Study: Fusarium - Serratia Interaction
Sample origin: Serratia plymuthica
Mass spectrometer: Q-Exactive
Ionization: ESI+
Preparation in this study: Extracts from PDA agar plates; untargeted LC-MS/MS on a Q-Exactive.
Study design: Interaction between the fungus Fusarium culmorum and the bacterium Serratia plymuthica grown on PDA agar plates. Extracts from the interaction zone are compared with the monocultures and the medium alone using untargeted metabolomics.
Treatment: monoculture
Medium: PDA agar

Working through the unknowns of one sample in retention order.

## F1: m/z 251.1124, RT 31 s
133.049;100 (C5H9O4+ (loss of C5H10O3)), 115.039;50 (C5H7O3+ (loss of C5H12O4)), 85.028;25 (C4H5O2+ (loss of C6H14O5)), 97.028;14 (C5H5O2+ (loss of C5H14O5)), 125.023;10 (C6H5O3+ (loss of C4H14O4)), 179.055;10 (C6H11O6+ (loss of C4H8O)), 103.039;8 (C4H7O3+ (loss of C6H12O4)), 87.044;5 (C4H7O2+ (loss of C6H12O5)), 113.023;3
Likely formula C10H18O7 ([M+H]+, ion C10H19O7+).

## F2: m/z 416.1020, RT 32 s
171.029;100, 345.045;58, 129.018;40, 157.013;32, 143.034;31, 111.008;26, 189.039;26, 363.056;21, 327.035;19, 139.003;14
Small ions: 111.008 C5H3O3+. Tentative formulas, best first: C13H22NO14+ (score 0.33, explains 97%). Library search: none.

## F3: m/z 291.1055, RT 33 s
291.105;100 (precursor), 219.048;38 (C6H12NaO7+ (loss of C4H8O)), 129.055;33 (C6H9O3+ (loss of C4H11NaO5)), 85.029;12 (C4H5O2+), 111.044;7 (C6H7O2+ (loss of C4H13NaO6)), 127.039;6 (C6H7O3+ (loss of C4H13NaO5)), 97.028;5 (C5H5O2+ (loss of C5H15NaO6)), 83.049;4 (C5H7O+), 145.050;3 (C6H9O4+ (loss of C4H11NaO4)), 81.034;2 (C5H5O+)
Best ion formula, uncertain: C10H20NaO8+.

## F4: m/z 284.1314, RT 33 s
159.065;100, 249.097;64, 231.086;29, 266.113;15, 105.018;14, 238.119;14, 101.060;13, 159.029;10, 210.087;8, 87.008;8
Small ions: 101.060 C5H9O2+, 87.008 C3H3O3+. No formula scored well. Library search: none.

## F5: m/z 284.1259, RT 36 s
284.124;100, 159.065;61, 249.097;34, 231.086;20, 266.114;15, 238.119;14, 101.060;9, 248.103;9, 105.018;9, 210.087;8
Small ions: 105.018 C3H5O4+, 101.060 C5H9O2+. No formula scored well. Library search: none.

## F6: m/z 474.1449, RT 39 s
421.098;100 (C16H21O13+ (loss of 2 H2O + NH3)), 157.013;54 (C6H5O5+), 229.071;41 (C10H13O6+), 403.086;32 (C16H19O12+ (loss of H9NO3)), 129.018;31 (C5H5O4+), 159.065;24 (C7H11O4+), 101.023;21 (C4H5O3+), 331.029;21, 175.024;19 (C6H7O6+), 385.076;19 (C16H17O11+ (loss of H11NO4))
Likely formula C16H24O15 ([M+NH4]+, ion C16H28NO15+).

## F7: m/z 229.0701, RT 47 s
169.050;100 (C8H9O4+ (loss of C2H4O2)), 199.060;67 (C9H11O5+ (loss of CH2O)), 229.070;63 (precursor), 98.984;49, 129.018;35 (C5H5O4+ (loss of C5H8O2)), 157.013;24 (C6H5O5+ (loss of C4H8O)), 115.003;17 (C4H3O4+ (loss of C6H10O2)), 101.023;15 (C4H5O3+ (loss of C6H8O3)), 139.003;15, 83.013;12 (C4H3O2+ (loss of C6H10O4))
Best ion formula, uncertain: C10H13O6+. This ion alone may not settle the call.

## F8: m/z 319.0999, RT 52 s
319.100;100 (precursor), 287.073;47 (C10H16NaO8+ (loss of CH4O)), 215.016;27 (C6H8NaO7+ (loss of C5H12O2)), 229.032;12 (C7H10NaO7+ (loss of C4H10O2)), 197.006;12, 199.058;11 (C7H12NaO5+ (loss of C4H8O4)), 247.043;6 (C7H12NaO8+ (loss of C4H8O)), 301.088;6, 198.050;3, 113.058;3 (C4H10NaO2+)
Likely formula C11H20O9 ([M+Na]+, ion C11H20NaO9+).

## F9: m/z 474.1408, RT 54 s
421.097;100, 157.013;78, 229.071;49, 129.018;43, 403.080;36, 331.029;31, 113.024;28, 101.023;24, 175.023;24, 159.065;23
Small ions: 113.024 C5H5O3+, 101.023 C4H5O3+. No formula scored well. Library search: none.

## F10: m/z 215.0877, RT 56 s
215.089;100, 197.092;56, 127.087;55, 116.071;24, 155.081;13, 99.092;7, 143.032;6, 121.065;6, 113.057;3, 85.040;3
No formula scored well. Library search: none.

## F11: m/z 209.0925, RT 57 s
181.097;100 (C9H13N2O2+ (loss of CO)), 209.092;65 (precursor), 84.045;34 (C4H6NO+ (loss of C6H7NO2)), 123.091;9 (C7H11N2+ (loss of C3H2O3)), 87.044;6 (C4H7O2+ (loss of C6H6N2O)), 84.960;3
Tentatively Cyclo(Pro-Glu), O=C(O)CCC1NC(=O)C2CCCN2C1=O or a related isomer (C10H14N2O4, [M+H-H2O]+). Likely class: Carboxylic acids and derivatives.
Possible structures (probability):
- Cyclo(Pro-Glu), O=C(O)CCC1NC(=O)C2CCCN2C1=O as [M+H-H2O]+ 51%
- 1,7-diazatricyclo[7.3.0.03,7]dodecane-2,6,8-trione, O=C1C2CCC(=O)N2C(=O)C2CCCN12 as [M+H]+ 5%
- other 44%

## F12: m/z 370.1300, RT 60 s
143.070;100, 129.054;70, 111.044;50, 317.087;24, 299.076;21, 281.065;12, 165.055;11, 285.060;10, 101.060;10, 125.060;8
Small ions: 143.070 C7H11O3+, 111.044 C6H7O2+. No formula scored well. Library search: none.

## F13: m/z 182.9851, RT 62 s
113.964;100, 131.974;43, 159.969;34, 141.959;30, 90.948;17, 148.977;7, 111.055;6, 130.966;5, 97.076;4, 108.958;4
Likely inorganic or metal-containing ion.

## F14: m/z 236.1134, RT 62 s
159.065;100 (C7H11O4+ (loss of C2H7NO2)), 111.044;100 (C6H7O2+ (loss of C3H11NO4)), 201.076;40 (C9H13O5+ (loss of H2O + NH3)), 129.055;32 (C6H9O3+ (loss of C3H9NO3)), 172.097;30 (C8H14NO3+ (loss of CH2O2 + H2O)), 171.065;28 (C8H11O4+ (loss of CH7NO2)), 183.065;24 (C9H11O4+ (loss of 2 H2O + NH3)), 158.118;12 (C8H16NO2+ (loss of CH2O4)), 166.053;9, 126.091;8
The ion is C9H18NO6+. This scan alone may not settle the call.

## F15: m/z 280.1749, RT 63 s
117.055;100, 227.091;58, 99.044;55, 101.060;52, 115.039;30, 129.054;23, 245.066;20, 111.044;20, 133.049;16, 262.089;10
Small ions: 117.055 C5H9O3+, 101.060 C5H9O2+. No formula scored well. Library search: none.

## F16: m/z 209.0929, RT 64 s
181.097;100 (C9H13N2O2+ (loss of CO)), 209.092;52 (precursor), 84.044;33 (C4H6NO+ (loss of C6H7NO2)), 87.044;2
Tentatively Cyclo(Pro-Glu), O=C(O)CCC1NC(=O)C2CCCN2C1=O or a related isomer (C10H14N2O4, [M+H-H2O]+).
Possible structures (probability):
- Cyclo(Pro-Glu), O=C(O)CCC1NC(=O)C2CCCN2C1=O as [M+H-H2O]+ 51%
- 1,7-diazatricyclo[7.3.0.03,7]dodecane-2,6,8-trione, O=C1C2CCC(=O)N2C(=O)C2CCCN12 as [M+H]+ 5%
- other 44%

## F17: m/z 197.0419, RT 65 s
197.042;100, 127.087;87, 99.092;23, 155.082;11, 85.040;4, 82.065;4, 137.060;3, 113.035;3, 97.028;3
The ion is C7H10NaO5+. This ion alone may not settle the call.

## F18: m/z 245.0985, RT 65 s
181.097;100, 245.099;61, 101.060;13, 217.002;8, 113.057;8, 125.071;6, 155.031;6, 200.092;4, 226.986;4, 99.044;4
Small ions: 101.060 C5H9O2+. No formula scored well. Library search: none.

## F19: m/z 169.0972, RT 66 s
169.097;100 (precursor), 98.060;12 (C5H8NO+ (loss of C3H5NO)), 151.087;11 (C8H11N2O+ (loss of H2O)), 141.102;5 (C7H13N2O+ (loss of CO)), 121.076;2 (C7H9N2+ (loss of CH4O2)), 96.081;2 (C6H10N+ (loss of C2H3NO2)), 109.076;1 (C6H9N2+ (loss of C2H4O2)), 125.071;1 (C6H9N2O+ (loss of C2H4O)), 152.070;1 (C8H10NO2+ (loss of NH3)), 113.107;1 (C6H13N2+ (loss of C2O2))
Tentatively Cyclo(-Ala-Pro), CC1N=C(O)C2CCCN2C1=O (C8H12N2O2, [M+H]+).
Possible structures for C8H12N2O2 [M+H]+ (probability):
- Cyclo(-Ala-Pro), CC1N=C(O)C2CCCN2C1=O 61%
- 3-[2-[[(Z)-3-oxoprop-1-enyl]amino]ethylamino]prop-2-enal, O=CC=CNCCNC=CC=O 5%
- other 34%

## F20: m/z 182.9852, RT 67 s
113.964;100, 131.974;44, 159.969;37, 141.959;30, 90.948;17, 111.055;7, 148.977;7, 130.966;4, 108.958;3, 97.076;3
Likely inorganic or metal-containing ion.

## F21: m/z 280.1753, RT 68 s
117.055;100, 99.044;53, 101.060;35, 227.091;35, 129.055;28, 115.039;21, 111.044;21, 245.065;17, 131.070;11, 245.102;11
Tentative formulas, best first: C12H26NO6+ (score 0.56, explains 71%). Top candidate: [M+NH4]+ of C12H22O6. Under C12H26NO6+: assigned ions: 131.070 C6H11O3+, 129.055 C6H9O3+, 117.055 C5H9O3+, 115.039 C5H7O3+, 111.044 C6H7O2+, 101.060 C5H9O2+, 99.044 C5H7O2+. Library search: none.

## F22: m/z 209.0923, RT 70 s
181.097;100 (C9H13N2O2+ (loss of CO)), 209.092;60 (precursor), 84.045;38 (C4H6NO+ (loss of C6H7NO2)), 111.006;7, 191.001;3, 87.044;3, 123.092;3, 111.044;2, 125.072;2
Likely formula C10H14N2O4 ([M+H-H2O]+, ion C10H13N2O3+). This scan alone may not settle the call.
Possible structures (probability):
- Cyclo(Pro-Glu), O=C(O)CCC1NC(=O)C2CCCN2C1=O as [M+H-H2O]+ 46%
- 1,7-diazatricyclo[7.3.0.03,7]dodecane-2,6,8-trione, O=C1C2CCC(=O)N2C(=O)C2CCCN12 as [M+H]+ 5%
- other 49%

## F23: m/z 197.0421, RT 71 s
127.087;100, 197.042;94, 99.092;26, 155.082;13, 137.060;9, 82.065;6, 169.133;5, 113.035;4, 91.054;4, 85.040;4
The ion is C7H10NaO5+. This ion alone may not settle the call.

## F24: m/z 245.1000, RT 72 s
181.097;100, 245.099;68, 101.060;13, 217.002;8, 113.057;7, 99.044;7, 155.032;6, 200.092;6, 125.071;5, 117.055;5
Best ion formula, uncertain: C9H18NaO6+. This spectrum alone may not be enough to confirm it. Much of the strong signal is not assigned to this ion.

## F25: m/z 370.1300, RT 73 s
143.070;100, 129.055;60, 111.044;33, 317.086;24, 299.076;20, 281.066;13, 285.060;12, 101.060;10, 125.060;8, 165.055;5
Small ions: 143.070 C7H11O3+, 129.055 C6H9O3+, 125.060 C7H9O2+, 111.044 C6H7O2+. No formula scored well. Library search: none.

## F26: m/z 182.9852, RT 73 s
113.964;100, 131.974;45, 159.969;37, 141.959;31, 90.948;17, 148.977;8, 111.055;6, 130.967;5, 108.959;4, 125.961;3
Likely inorganic or metal-containing ion.

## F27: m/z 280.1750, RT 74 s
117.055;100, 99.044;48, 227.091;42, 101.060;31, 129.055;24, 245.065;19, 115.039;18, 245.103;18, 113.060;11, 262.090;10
Small ions: 117.055 C5H9O3+, 101.060 C5H9O2+. No formula scored well. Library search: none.

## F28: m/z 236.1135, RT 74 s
159.065;100 (C7H11O4+ (loss of C2H7NO2)), 111.044;54 (C6H7O2+ (loss of C3H11NO4)), 201.076;24 (C9H13O5+ (loss of H2O + NH3)), 171.065;17 (C8H11O4+ (loss of CH7NO2)), 183.065;16 (C9H11O4+ (loss of 2 H2O + NH3)), 129.055;14 (C6H9O3+ (loss of C3H9NO3)), 172.097;12 (C8H14NO3+ (loss of CH2O2 + H2O)), 141.055;6 (C7H9O3+ (loss of C2H9NO3)), 126.091;4, 117.055;3
Likely triacetin, CC(=O)OCC(COC(C)=O)OC(C)=O (C9H14O6, [M+NH4]+).
Possible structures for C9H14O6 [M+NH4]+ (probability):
- triacetin, CC(=O)OCC(COC(C)=O)OC(C)=O 74%
- 1,1-diacetyloxypropan-2-yl acetate, CC(=O)OC(C)C(OC(C)=O)OC(C)=O 4%
- other 22%

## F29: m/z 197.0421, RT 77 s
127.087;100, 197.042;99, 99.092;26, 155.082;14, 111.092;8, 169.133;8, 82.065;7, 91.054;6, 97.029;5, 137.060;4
The ion is C7H10NaO5+. This ion alone may not settle the call.

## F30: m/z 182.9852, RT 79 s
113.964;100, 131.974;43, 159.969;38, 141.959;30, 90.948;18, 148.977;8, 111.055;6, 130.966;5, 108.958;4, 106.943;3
Likely inorganic or metal-containing ion.

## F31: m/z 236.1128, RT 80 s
159.065;100 (C7H11O4+ (loss of C2H7NO2)), 111.044;41 (C6H7O2+ (loss of C3H11NO4)), 201.076;16 (C9H13O5+ (loss of H2O + NH3)), 171.065;13 (C8H11O4+ (loss of CH7NO2)), 183.065;12 (C9H11O4+ (loss of 2 H2O + NH3)), 129.055;10 (C6H9O3+ (loss of C3H9NO3)), 172.097;10 (C8H14NO3+ (loss of CH2O2 + H2O)), 195.026;4, 126.092;2
Likely triacetin, CC(=O)OCC(COC(C)=O)OC(C)=O (C9H14O6, [M+NH4]+).
Possible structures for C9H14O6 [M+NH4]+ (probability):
- triacetin, CC(=O)OCC(COC(C)=O)OC(C)=O 75%
- 1,1-diacetyloxypropan-2-yl acetate, CC(=O)OC(C)C(OC(C)=O)OC(C)=O 4%
- other 21%

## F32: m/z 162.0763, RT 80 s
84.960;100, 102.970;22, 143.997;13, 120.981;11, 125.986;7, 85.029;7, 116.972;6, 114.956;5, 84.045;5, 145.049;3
Best ion formula, uncertain: C6H12NO4+. Much of the strong signal is not assigned to this ion.

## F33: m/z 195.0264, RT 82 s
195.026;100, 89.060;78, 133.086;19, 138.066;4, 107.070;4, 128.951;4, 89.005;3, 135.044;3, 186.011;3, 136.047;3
The ion is C7H8NaO5+. This ion alone may not settle the call.

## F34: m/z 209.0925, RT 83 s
181.097;100 (C9H13N2O2+ (loss of CO)), 209.092;54 (precursor), 84.045;36 (C4H6NO+ (loss of C6H7NO2)), 190.999;3
Best ion formula, uncertain: C10H13N2O3+. This ion alone may not settle the call.
